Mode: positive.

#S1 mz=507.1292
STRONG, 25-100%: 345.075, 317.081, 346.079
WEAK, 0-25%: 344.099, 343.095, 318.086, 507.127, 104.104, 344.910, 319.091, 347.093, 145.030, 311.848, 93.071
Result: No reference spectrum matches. Tentative formulas, best first: C23H24N4NaO6S+ 0.12. Retention 841 s.

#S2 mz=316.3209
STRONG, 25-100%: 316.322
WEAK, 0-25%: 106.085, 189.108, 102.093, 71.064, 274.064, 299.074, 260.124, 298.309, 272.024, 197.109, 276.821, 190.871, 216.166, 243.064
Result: The ion is C19H42NO2+. A better scan would help confirm this. Retention 901 s.

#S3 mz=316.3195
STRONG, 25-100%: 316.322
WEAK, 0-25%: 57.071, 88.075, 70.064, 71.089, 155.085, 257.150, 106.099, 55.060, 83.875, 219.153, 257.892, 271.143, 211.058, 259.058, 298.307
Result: Tentative composition C19H42NO2+. Retention 902 s.

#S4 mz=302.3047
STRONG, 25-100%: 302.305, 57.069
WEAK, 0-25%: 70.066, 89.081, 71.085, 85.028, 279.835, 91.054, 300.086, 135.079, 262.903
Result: Tentative composition C18H40NO2+. Retention 847 s.
Chance of each structure for C18H39NO2 [M+H]+: 2,2'-(Tetradecylimino)diethanol, CCCCCCCCCCCCCCN(CCO)CCO: 0.28 | something else: 0.72
Assigned peaks: 302.305: C18H40NO2+ (precursor) | 71.085: C5H11+ | 70.066: C4H8N+ | 57.069: C4H9+

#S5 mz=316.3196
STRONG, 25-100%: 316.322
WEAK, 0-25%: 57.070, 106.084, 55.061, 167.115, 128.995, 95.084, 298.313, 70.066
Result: The ion is C19H42NO2+. Retention 901 s.

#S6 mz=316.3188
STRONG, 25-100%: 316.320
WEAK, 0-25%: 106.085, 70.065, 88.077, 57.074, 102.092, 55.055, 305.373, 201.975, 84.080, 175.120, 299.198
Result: Ion C19H42NO2+, likely [M+H]+ of C19H41NO2; structure open. A better scan would help confirm this. Retention 902 s.
Chance of each structure: 2-[2-hydroxyethyl(pentadecyl)amino]ethanol, CCCCCCCCCCCCCCCN(CCO)CCO as [M+H]+: 0.27 | Methyl stearate, CCCCCCCCCCCCCCCCCC(=O)OC as [M+NH4]+: 0.12 | FA 19:0, CCCCCCCCCCCCCCCCCCC(=O)O as [M+NH4]+: 0.10 | something else: 0.51
Assigned peaks: 316.320: C19H42NO2+ (precursor) | 106.085: C4H12NO2+ | 102.092: C5H12NO+ | 84.080: C5H10N+ | 70.065: C4H8N+

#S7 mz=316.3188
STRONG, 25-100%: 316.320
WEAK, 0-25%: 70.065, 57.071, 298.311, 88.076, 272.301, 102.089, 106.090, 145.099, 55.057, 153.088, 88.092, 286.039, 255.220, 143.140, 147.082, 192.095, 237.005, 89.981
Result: Tentative composition C19H42NO2+. Retention 902 s.

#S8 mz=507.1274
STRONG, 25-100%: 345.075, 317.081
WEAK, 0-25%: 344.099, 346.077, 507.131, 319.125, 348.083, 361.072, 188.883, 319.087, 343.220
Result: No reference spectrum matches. No formula scored well. Neutral losses: C6H10O5 to 345.075. Retention 842 s.

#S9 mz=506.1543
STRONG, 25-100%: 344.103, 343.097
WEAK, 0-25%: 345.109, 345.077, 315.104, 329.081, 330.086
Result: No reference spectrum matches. Tentative formulas, best first: C26H24N3O8+ 0.44. Neutral losses: C6H10O5 to 344.103. Retention 860 s.

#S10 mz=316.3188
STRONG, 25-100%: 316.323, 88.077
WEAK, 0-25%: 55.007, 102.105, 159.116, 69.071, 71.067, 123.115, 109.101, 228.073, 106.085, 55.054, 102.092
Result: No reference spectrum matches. No formula scored well. Small ions: 109.101 C8H13+, 102.092 C5H12NO+, 55.054 C4H7+. Retention 901 s.

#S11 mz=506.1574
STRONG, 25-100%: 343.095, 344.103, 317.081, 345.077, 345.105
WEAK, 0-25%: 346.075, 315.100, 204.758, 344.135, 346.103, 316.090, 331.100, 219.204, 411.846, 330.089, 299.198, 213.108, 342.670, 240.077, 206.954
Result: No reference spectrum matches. Tentative formulas, best first: C23H28N3O8S+ 0.42. Retention 855 s.

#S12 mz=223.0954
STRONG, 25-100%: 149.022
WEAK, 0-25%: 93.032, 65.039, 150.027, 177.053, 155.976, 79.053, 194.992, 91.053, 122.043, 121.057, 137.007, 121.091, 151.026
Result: [M+H]+ of C12H14O4, probably Diethyl phthalate, CCOC(=O)c1ccccc1C(=O)OCC. A better scan would help confirm this. Retention 864 s.
Chance of each structure for C12H14O4 [M+H]+: Diethyl phthalate, CCOC(=O)c1ccccc1C(=O)OCC: 0.80 | something else: 0.20
Assigned peaks: 177.053: C10H9O3+ (C2H6O lost) | 149.022: C8H5O3+ (C4H10O lost) | 91.053: C7H7+ (C5H8O4 lost) | 65.039: C5H5+ (C7H10O4 lost)

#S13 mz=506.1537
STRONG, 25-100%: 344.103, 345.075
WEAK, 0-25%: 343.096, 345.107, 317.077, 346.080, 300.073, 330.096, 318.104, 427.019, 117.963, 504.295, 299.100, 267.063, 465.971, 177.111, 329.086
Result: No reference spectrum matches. Tentative formulas, best first: C26H24N3O8+ 0.40. Neutral losses: C6H10O5 to 344.103. Retention 855 s.

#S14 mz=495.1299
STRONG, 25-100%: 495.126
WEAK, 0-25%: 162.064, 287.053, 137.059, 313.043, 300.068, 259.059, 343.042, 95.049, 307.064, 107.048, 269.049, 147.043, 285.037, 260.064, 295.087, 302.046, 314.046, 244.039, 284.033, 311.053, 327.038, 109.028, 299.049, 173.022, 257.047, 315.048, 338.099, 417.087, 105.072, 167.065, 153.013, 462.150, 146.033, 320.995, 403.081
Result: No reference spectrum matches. No formula scored well. Small ions: 109.028 C6H5O2+, 95.049 C6H7O+. Retention 836 s.

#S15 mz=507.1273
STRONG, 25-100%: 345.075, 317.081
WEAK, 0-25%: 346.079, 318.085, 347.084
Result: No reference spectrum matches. No formula scored well. Neutral losses: C6H10O5 to 345.075. Retention 830 s.

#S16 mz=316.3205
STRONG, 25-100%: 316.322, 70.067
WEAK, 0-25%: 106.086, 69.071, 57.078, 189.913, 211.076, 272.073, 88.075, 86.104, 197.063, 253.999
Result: Tentative composition C19H42NO2+. A better scan would help confirm this. Retention 885 s.

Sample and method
Mass spectrometer: Bruker Daltonics maXis series
Study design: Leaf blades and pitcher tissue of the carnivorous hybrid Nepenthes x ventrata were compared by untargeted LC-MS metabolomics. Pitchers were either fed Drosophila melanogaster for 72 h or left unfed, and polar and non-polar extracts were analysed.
Run details: run type: pooled QC; method: concentrated injection, positive mode
Data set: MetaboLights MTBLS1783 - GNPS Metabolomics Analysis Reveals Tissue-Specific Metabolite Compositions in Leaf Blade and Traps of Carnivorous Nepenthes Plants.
